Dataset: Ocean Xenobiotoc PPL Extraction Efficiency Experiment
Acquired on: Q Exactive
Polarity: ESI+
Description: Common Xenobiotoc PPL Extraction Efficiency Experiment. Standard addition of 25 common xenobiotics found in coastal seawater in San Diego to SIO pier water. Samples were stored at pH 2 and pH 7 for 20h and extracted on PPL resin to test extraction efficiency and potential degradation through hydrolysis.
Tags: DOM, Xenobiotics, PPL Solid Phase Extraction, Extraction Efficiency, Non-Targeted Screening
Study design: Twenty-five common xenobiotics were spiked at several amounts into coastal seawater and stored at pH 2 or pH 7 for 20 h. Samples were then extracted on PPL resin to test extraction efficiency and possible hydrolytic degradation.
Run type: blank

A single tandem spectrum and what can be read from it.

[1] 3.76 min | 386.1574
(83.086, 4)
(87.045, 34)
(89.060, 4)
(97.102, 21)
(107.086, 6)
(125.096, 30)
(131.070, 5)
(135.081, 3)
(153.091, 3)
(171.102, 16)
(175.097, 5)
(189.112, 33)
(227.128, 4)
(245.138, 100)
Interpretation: Tentative formulas, best first: C19H25NNaO6+ 0.16. Neutral losses: C2H8NO4P to 245.138. By mass alone: 125.096 C8H13O+, 107.086 C8H11+, 97.102 C7H13+, 87.045 C4H7O2+.
